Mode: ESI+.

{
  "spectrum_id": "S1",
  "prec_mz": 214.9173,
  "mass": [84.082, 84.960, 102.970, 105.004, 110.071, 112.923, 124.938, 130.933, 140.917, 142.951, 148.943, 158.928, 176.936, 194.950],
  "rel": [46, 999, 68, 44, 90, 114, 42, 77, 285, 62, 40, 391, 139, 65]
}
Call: Likely inorganic or metal-containing ion. Eluted at 0.2 min.

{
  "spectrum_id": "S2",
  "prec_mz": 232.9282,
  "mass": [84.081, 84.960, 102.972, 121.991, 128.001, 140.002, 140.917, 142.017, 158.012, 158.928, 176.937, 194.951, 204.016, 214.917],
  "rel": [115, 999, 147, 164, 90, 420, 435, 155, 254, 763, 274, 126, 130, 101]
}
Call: Precursor loses H2O to 214.917, C2H2O3 to 158.928. No formula scored well. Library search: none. Eluted at 0.2 min.

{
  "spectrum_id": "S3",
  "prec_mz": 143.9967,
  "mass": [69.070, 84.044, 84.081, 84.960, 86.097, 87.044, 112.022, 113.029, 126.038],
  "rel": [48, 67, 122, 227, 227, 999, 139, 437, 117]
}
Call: No formula scored well. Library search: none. Eluted at 0.2 min.

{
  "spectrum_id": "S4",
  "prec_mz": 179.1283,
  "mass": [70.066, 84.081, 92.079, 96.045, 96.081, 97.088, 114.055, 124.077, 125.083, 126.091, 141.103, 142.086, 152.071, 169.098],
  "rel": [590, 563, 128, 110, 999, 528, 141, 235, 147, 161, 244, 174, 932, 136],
  "annotation": ["C4H8N+", "C5H10N+ (C4H5N3 lost)", "", "", "C6H10N+ (C3H5N3 lost)", "", "", "", "", "", "", "", "", ""]
}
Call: Ion formula probably C9H15N4+. This spectrum alone may not be enough to confirm it. Eluted at 0.2 min.

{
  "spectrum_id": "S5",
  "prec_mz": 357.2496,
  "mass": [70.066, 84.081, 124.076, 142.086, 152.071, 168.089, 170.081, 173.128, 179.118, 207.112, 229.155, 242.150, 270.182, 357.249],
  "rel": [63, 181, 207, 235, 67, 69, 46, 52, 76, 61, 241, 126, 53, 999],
  "annotation": ["C4H8N+", "C5H10N+", "C7H10NO+", "C7H12NO2+", "C8H10NO2+", "C8H12N2O2+•", "C8H12NO3+", "", "C10H15N2O+", "", "C11H21N2O3+", "C11H20N3O3+", "C13H24N3O3+ (C4H9NO lost)", "precursor"]
}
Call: Ion formula probably C17H33N4O4+. This spectrum alone may not be enough to confirm it. Eluted at 0.2 min.

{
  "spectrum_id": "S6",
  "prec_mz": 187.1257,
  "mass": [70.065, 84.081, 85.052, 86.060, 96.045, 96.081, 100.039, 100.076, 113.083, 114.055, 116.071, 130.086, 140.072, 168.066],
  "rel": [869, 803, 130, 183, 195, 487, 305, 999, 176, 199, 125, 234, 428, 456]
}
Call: By mass alone: 96.081 C6H10N+, 84.081 C5H10N+, 70.065 C4H8N+. Often a marker: 84.081 (lysine or pipecolate immonium), 70.065 (proline immonium); isomers are possible. No formula scored well. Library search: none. Eluted at 0.2 min.

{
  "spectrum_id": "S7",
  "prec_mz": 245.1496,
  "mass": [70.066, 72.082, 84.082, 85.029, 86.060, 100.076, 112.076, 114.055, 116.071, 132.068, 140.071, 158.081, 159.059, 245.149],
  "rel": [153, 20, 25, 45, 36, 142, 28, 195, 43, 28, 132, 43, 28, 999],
  "annotation": ["C4H8N+", "", "C5H10N+", "C4H5O2+", "C4H8NO+", "C5H10NO+", "C6H10NO+", "C5H8NO2+", "C5H10NO2+", "C8H8N2+•", "C7H10NO2+", "C7H12NO3+ (C4H9NO lost)", "", "precursor"]
}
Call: C11H21N2O4+; most likely C11H21N2O4 as [M]+. No structure assigned. Likely class: Carboxylic acids and derivatives. Eluted at 0.3 min.
Structure candidates for C11H21N2O4 [M]+, most likely first: C[N+](C)(C)C(CO)C(=O)N1CCCC1C(=O)O (in silico): 18% | something else: 82%

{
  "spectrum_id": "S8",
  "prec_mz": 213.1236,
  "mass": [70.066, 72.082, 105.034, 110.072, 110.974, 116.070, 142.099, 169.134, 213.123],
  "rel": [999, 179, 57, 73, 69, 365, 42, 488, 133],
  "annotation": ["", "C4H10N+", "C7H5O+", "", "", "C5H10NO2+ (C5H7NO lost)", "", "C9H17N2O+ (CO2 lost)", "precursor"]
}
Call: The ion is C10H17N2O3+. Likely class: Carboxylic acids and derivatives. Eluted at 0.4 min.

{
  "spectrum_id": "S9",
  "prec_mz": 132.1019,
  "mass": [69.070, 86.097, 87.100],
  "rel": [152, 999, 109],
  "annotation": ["C5H9+ (CH5NO2 lost)", "C5H12N+ (CH2O2 lost)", ""]
}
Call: [M+H]+ of C6H13NO2; a weak lead is Isoleucine, CCC(C)C(N)C(=O)O or something close to it. Likely class: Carboxylic acids and derivatives. Eluted at 0.4 min.
Structure candidates for C6H13NO2 [M+H]+, most likely first: Isoleucine, CCC(C)C(N)C(=O)O: 53% | Leucine, CC(C)CC(N)C(=O)O: 9% | Norleucine, CCCCC(N)C(=O)O: 3% | something else: 35%

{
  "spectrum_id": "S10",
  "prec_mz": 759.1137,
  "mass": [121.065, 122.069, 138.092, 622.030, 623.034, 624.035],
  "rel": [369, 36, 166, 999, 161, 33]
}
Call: By mass alone: 138.092 C8H12NO+, 121.065 C8H9O+. No formula scored well. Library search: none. Eluted at 0.4 min.

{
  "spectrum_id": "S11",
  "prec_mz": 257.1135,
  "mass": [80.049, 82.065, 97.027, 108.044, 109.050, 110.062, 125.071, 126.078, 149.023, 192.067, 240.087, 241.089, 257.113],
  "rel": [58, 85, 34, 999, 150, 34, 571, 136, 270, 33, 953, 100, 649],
  "annotation": ["C5H6N+", "C5H8N+", "", "C6H6NO+", "", "", "C6H9N2O+", "", "C8H5O3+", "", "C11H14NO5+ (NH3 lost)", "", "precursor"]
}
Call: Tentatively 1-(beta-Ribofuranosyl)-1,4-dihydronicotinamide, NC(=O)C1=CN(C2OC(CO)C(O)C2O)C=CC1 (C11H16N2O5, [M+H]+). Eluted at 0.5 min.
Structure candidates for C11H16N2O5 [M+H]+, most likely first: 1-(beta-Ribofuranosyl)-1,4-dihydronicotinamide, NC(=O)C1=CN(C2OC(CO)C(O)C2O)C=CC1: 56% | NC(=O)C1=CN(C2(O)COC(CO)C2O)C=CC1: 3% | something else: 41%

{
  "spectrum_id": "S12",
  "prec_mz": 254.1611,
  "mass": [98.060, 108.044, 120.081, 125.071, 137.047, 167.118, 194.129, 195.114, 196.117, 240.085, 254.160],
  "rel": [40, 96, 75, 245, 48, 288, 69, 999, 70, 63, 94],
  "annotation": ["", "C6H6NO+", "C8H10N+", "C6H9N2O+", "", "C9H15N2O+ (C2H5N3O lost)", "C10H16N3O+ (CH4N2O lost)", "C10H15N2O2+ (CH5N3 lost)", "", "", "precursor"]
}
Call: [M+H]+ of C11H19N5O2; a weak lead is Verpacamide A, NC(N)=NCCCC1NC(=O)C2CCCN2C1=O or something close to it. Likely class: Carboxylic acids and derivatives. Eluted at 0.5 min.
Structure candidates for C11H19N5O2 [M+H]+, most likely first: Verpacamide A, NC(N)=NCCCC1NC(=O)C2CCCN2C1=O: 66% | something else: 34%

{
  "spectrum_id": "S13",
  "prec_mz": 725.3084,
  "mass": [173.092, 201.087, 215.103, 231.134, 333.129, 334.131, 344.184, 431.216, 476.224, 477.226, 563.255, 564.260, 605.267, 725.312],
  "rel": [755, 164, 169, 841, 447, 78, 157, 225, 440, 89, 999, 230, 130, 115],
  "annotation": ["C7H13N2O3+", "C8H13N2O4+", "C9H15N2O4+", "C10H19N2O4+", "C13H21N2O8+", "", "", "C20H33NO9+•", "C20H34N3O10+", "", "", "", "", "precursor"]
}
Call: Ion formula probably C29H49N4O17+. Eluted at 0.6 min.

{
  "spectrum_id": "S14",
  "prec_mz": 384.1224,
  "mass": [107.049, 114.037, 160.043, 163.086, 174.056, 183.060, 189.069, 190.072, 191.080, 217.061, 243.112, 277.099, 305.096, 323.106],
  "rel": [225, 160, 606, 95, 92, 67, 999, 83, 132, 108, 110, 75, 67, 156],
  "annotation": ["C7H7O+", "C5H8NS+", "C6H10NO2S+", "C9H11N2O+", "C10H8NO2+", "", "C7H13N2O2S+", "", "", "C11H9N2O3+", "C14H15N2O2+", "", "C15H17N2O3S+ (CH5NO3 lost)", "C15H19N2O4S+ (CH3NO2 lost)"]
}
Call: [M+H]+ of C16H21N3O6S; a weak lead is amoxicilloic acid, CC1(C)SC(C(NC(=O)C(N)c2ccc(O)cc2)C(=O)O)NC1C(=O)O or something close to it. Eluted at 0.6 min.
Structure candidates for C16H21N3O6S [M+H]+, most likely first: amoxicilloic acid, CC1(C)SC(C(NC(=O)C(N)c2ccc(O)cc2)C(=O)O)NC1C(=O)O: 59% | something else: 41%

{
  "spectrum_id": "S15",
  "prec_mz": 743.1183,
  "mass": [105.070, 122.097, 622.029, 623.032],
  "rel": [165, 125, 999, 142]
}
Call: By mass alone: 122.097 C8H12N+, 105.070 C8H9+. No formula scored well. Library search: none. Eluted at 0.9 min.

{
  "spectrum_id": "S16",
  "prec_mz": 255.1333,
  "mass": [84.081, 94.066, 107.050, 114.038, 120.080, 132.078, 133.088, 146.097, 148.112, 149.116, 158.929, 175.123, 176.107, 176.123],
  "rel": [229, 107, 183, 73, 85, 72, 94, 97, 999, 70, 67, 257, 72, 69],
  "annotation": ["C5H10N+", "C6H8N+", "C7H7O+", "", "C8H10N+", "", "", "C10H12N+", "C10H14N+", "", "", "C11H15N2+ (CH4O4 lost)", "C11H14NO+ (CH5NO3 lost)", ""]
}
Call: C12H19N2O4+; most likely C12H18N2O4 as [M+H]+. No structure assigned. Eluted at 1.3 min.
Structure candidates for C12H18N2O4 [M+H]+, most likely first: pyrraline, NC(CCCCn1c(C=O)ccc1CO)C(=O)O: 30% | something else: 70%

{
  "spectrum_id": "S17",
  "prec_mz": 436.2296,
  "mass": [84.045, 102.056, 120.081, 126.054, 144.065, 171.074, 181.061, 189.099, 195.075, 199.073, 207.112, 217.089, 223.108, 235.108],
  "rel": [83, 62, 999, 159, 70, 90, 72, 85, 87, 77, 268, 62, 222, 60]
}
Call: By mass alone: 144.065 C6H10NO3+, 120.081 C8H10N+. Often a marker: 120.081 (phenylalanine immonium); isomers are possible. No formula scored well. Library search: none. Eluted at 2.3 min.

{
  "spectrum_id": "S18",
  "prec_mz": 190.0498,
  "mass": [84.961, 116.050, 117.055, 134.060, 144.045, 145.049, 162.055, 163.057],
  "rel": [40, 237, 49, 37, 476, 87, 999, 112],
  "annotation": ["", "C8H6N+ (C2H2O3 lost)", "", "", "C9H6NO+ (CH2O2 lost)", "", "C9H8NO2+ (CO lost)", ""]
}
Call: Likely Kynurenic acid, O=C(O)c1cc(=O)c2ccccc2[nH]1 (C10H7NO3, [M+H]+). Likely class: Quinolines and derivatives. Eluted at 2.4 min.
Structure candidates for C10H7NO3 [M+H]+, most likely first: Kynurenic acid, O=C(O)c1cc(=O)c2ccccc2[nH]1: 80% | 8-hydroxy-2-quinolinecarboxylic acid, O=C(O)c1ccc2cccc(O)c2n1: 5% | something else: 15%

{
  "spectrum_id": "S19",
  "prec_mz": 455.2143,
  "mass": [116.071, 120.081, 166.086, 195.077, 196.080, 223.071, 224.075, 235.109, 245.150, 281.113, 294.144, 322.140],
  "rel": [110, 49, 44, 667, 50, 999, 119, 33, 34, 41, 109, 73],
  "annotation": ["C5H10NO2+", "C8H10N+", "C9H12NO2+", "C9H11N2O3+", "", "C10H11N2O4+", "", "", "", "C13H17N2O5+", "C14H20N3O4+", "C15H20N3O5+"]
}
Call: Ion formula probably C20H31N4O8+. This spectrum alone may not be enough to confirm it. Eluted at 2.5 min.

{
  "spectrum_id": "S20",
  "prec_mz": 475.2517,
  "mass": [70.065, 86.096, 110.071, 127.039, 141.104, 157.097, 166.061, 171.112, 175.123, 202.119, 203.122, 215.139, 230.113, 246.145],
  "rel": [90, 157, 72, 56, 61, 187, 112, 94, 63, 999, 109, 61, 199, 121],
  "annotation": ["C4H8N+", "C5H12N+", "C5H8N3+", "C6H7O3+", "", "C7H13N2O2+", "C7H8N3O2+", "", "C11H15N2+", "C8H16N3O3+", "", "C10H19N2O3+", "C7H14N6O3+•", "C10H20N3O4+"]
}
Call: Ion formula probably C19H35N6O8+. Eluted at 2.6 min.

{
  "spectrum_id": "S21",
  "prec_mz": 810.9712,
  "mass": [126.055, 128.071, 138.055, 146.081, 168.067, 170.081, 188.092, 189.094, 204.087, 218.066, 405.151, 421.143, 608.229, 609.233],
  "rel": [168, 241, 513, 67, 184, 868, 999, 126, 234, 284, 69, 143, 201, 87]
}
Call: By mass alone: 146.081 C6H12NO3+, 138.055 C7H8NO2+, 128.071 C6H10NO2+, 126.055 C6H8NO2+. No formula scored well. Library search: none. Eluted at 2.7 min.

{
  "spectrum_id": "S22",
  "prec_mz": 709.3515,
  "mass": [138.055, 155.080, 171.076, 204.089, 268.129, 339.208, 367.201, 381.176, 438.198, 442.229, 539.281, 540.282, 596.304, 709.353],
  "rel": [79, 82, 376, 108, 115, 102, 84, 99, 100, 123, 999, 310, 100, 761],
  "annotation": ["C7H8NO2+", "", "C7H11N2O3+", "C9H10N5O+", "C12H18N3O4+", "C21H27N2O2+", "C22H27N2O3+", "", "", "", "", "", "C26H42N7O9+", "precursor"]
}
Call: Ion formula probably C31H49N8O11+. Eluted at 2.7 min.

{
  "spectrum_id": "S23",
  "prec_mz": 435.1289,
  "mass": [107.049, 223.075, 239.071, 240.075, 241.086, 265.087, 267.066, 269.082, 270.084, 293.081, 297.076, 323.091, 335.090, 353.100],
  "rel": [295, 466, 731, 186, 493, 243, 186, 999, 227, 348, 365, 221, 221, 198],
  "annotation": ["C7H7O+", "C15H11O2+", "C15H11O3+", "", "C15H13O3+", "", "", "", "", "C18H13O4+", "C17H13O5+", "C19H15O5+", "", ""]
}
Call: C21H23O10+; most likely C21H22O10 as [M+H]+. No structure assigned. Eluted at 2.7 min.
Structure candidates for C21H22O10 [M+H]+, most likely first: O=C1c2ccc(O)c(C3OC(CO)C(O)C(O)C3O)c2OC1(O)Cc1ccc(O)cc1: 24% | something else: 76%

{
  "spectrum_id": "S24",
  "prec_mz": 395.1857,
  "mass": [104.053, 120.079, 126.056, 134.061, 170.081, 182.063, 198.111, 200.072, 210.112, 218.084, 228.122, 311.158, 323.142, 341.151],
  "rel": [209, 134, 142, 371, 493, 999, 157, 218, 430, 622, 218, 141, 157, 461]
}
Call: No formula scored well. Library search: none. Eluted at 2.8 min.

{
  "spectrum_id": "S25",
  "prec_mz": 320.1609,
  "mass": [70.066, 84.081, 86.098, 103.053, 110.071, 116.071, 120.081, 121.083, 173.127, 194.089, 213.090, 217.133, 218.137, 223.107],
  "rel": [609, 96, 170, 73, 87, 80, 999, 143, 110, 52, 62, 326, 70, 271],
  "annotation": ["C4H8N+", "C5H10N+", "", "", "C5H8N3+", "C5H10NO2+", "C8H10N+", "", "", "", "", "C13H17N2O+", "", ""]
}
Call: Likely Pro-Phe-Gly, O=C(O)CNC(=O)C(Cc1ccccc1)NC(=O)C1CCCN1 or a close isomer (C16H21N3O4, [M+H]+). Likely class: Polypeptides. Eluted at 2.8 min.
Structure candidates for C16H21N3O4 [M+H]+, most likely first: Pro-Phe-Gly, O=C(O)CNC(=O)C(Cc1ccccc1)NC(=O)C1CCCN1: 72% | something else: 28%

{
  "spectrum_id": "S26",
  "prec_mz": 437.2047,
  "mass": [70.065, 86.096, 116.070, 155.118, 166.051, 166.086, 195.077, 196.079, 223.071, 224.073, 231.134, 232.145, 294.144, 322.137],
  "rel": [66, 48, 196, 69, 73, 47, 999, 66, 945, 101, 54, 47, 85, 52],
  "annotation": ["C4H8N+", "C5H12N+", "C5H10NO2+", "C8H15N2O+", "", "C9H12NO2+", "C9H11N2O3+", "", "C10H11N2O4+", "", "C10H19N2O4+", "C13H18N3O+", "C14H20N3O4+", ""]
}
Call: Ion formula probably C20H29N4O7+. Eluted at 2.8 min.

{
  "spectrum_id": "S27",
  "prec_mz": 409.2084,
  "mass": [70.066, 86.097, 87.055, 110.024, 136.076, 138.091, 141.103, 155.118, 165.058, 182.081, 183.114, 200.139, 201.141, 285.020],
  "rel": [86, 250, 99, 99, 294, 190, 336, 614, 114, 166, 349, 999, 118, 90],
  "annotation": ["C4H8N+", "C5H12N+", "C3H7N2O+", "C5H4NO2+", "C8H10NO+", "C8H12NO+", "C7H13N2O+", "C8H15N2O+", "C12H7N+•", "C9H12NO3+", "C9H15N2O2+", "C9H18N3O2+", "", ""]
}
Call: [M+H]+ of C19H28N4O6; a weak lead is Asn-Leu-Tyr, CC(C)CC(NC(=O)C(N)CC(N)=O)C(=O)NC(Cc1ccc(O)cc1)C(=O)O or something close to it. Likely class: Polypeptides. Eluted at 2.9 min.
Structure candidates for C19H28N4O6 [M+H]+, most likely first: Asn-Leu-Tyr, CC(C)CC(NC(=O)C(N)CC(N)=O)C(=O)NC(Cc1ccc(O)cc1)C(=O)O: 42% | Asn-Ile-Tyr, CCC(C)C(NC(=O)C(N)CC(N)=O)C(=O)NC(Cc1ccc(O)cc1)C(=O)O: 10% | something else: 48%

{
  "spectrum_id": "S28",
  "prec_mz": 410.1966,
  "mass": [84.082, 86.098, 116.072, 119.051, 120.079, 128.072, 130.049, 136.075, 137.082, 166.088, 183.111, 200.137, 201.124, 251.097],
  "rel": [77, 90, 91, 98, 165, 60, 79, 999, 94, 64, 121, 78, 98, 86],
  "annotation": ["", "", "", "", "", "", "", "C8H10NO+", "", "", "", "", "", ""]
}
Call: Ion formula probably C24H28NO5+. Eluted at 2.9 min.

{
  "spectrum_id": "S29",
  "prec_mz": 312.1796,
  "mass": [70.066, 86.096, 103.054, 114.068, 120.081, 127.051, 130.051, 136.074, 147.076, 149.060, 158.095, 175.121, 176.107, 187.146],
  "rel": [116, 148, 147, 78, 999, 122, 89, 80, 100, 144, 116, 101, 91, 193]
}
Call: By mass alone: 147.076 C5H11N2O3+, 120.081 C8H10N+, 86.096 C5H12N+. Often a marker: 120.081 (phenylalanine immonium); isomers are possible. Candidate ion formulas, none certain: C16H26NO5+, score 0.10. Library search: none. Eluted at 2.9 min.

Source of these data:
Sample origin: Acinonyx jubatus
Mass spectrometer: maXis
Study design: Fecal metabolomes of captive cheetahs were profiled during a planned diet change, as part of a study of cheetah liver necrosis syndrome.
Sample metadata: treatment: beef-only diet; method: C18 UHPLC, maXis Q-TOF, positive mode; extract: 50% methanol; material: feces
Dataset: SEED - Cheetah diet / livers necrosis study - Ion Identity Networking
